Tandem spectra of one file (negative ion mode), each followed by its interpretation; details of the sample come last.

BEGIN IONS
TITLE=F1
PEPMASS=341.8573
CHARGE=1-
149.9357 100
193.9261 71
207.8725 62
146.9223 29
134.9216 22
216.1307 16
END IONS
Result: Likely inorganic or metal-containing ion. Elutes at 6.4 min. Energy setting: 21.5.

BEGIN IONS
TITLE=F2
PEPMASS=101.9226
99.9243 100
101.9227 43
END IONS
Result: Likely inorganic or metal-containing ion. A better scan would help confirm this. The spectrum may be mixed. Elutes at 6.5 min. Energy setting: 21.5.

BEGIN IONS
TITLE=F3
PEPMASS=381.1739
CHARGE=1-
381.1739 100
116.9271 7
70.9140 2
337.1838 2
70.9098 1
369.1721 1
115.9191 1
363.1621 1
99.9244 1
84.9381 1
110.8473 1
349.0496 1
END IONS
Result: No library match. No formula scored well. Neutral losses: H2O to 363.1621, CO2 to 337.1838. Elutes at 6.5 min. Energy setting: 21.5.

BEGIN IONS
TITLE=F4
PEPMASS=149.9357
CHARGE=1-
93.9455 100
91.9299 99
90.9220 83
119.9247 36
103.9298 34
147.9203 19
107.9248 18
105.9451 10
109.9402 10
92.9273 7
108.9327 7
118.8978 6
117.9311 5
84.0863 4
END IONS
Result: Likely inorganic or metal-containing ion. Elutes at 6.5 min. Energy setting: 21.5.

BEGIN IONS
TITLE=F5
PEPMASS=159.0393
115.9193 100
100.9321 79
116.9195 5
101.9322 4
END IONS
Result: Likely inorganic or metal-containing ion. The spectrum may be mixed. Elutes at 6.4 min. Energy setting: 21.5.

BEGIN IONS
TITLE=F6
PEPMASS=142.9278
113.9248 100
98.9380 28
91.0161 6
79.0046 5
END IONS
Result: Likely inorganic or metal-containing ion. Elutes at 6.5 min. Energy setting: 21.5.

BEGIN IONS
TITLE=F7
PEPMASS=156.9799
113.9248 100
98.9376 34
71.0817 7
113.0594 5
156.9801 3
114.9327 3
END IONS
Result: Likely inorganic or metal-containing ion. Elutes at 6.5 min. Energy setting: 21.5.

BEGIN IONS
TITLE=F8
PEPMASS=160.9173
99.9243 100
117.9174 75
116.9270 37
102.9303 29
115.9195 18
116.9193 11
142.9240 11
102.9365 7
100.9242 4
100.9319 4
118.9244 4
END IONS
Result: Likely inorganic or metal-containing ion. The spectrum may be mixed. Elutes at 6.6 min. Energy setting: 21.5.

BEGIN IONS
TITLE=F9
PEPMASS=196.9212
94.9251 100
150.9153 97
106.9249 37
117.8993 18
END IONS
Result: Likely inorganic or metal-containing ion. A better scan would help confirm this. Elutes at 6.5 min. Energy setting: 21.5.

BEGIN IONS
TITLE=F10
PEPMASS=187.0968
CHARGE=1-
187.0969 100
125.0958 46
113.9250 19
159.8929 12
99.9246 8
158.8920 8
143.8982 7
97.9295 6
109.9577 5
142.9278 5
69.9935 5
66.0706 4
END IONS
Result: Likely inorganic or metal-containing ion. A better scan would help confirm this. Elutes at 6.6 min. Energy setting: 21.5.

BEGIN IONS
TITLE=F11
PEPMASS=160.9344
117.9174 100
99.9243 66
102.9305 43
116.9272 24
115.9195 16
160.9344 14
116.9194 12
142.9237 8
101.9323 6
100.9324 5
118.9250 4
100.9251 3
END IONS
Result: Likely inorganic or metal-containing ion. The spectrum may be mixed. Elutes at 6.5 min. Energy setting: 21.5.

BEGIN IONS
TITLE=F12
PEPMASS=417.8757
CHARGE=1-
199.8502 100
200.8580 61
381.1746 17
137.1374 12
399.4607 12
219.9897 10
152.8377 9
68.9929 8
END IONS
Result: Likely inorganic or metal-containing ion. A better scan would help confirm this. Elutes at 6.4 min. Energy setting: 21.5.

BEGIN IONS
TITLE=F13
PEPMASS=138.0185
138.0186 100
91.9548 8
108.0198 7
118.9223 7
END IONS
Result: Likely inorganic or metal-containing ion. A better scan would help confirm this. Elutes at 6.6 min. Energy setting: 21.5.

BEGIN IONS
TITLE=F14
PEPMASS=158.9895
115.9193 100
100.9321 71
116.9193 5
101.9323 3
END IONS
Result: Likely inorganic or metal-containing ion. The spectrum may be mixed. Elutes at 6.5 min. Energy setting: 21.5.

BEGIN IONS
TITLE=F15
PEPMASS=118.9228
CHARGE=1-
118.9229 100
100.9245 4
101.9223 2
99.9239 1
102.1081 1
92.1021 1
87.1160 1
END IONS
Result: Likely inorganic or metal-containing ion. Elutes at 6.5 min. Energy setting: 21.5.

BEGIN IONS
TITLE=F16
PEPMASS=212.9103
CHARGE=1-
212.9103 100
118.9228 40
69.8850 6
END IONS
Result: Likely inorganic or metal-containing ion. Elutes at 6.4 min. Energy setting: 21.5.

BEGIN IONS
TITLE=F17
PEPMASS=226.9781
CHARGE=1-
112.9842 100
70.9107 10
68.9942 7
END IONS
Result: Likely inorganic or metal-containing ion. Elutes at 6.5 min. Energy setting: 21.5.

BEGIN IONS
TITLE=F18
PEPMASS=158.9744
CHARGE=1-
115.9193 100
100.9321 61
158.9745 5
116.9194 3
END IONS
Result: Likely inorganic or metal-containing ion. Elutes at 6.6 min. Energy setting: 21.5.

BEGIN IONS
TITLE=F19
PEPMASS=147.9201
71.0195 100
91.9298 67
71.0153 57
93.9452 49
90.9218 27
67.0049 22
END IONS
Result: Likely inorganic or metal-containing ion. A better scan would help confirm this. Elutes at 6.5 min. Energy setting: 21.5.

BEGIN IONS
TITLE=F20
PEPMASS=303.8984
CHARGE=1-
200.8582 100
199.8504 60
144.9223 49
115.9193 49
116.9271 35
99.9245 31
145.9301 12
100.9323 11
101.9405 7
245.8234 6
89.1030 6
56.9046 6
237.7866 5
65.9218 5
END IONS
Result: Likely inorganic or metal-containing ion. Elutes at 6.5 min. Energy setting: 21.5.

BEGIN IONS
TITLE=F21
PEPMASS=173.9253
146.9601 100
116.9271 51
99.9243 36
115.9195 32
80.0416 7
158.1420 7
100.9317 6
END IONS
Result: Likely inorganic or metal-containing ion. Elutes at 6.5 min. Energy setting: 21.5.

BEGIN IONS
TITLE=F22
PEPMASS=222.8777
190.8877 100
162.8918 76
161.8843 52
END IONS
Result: Likely inorganic or metal-containing ion. Elutes at 6.6 min. Energy setting: 21.5.

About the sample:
Organism: Solanum lycopersicum
Acquired on: Thermo Q Exactive Plus Orbitrap
Method: C30 reversed phase, negative mode
Extract: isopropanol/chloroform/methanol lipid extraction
Material: roots
Treatment: hypoxia (48 h waterlogging)
Strain: Moneymaker
This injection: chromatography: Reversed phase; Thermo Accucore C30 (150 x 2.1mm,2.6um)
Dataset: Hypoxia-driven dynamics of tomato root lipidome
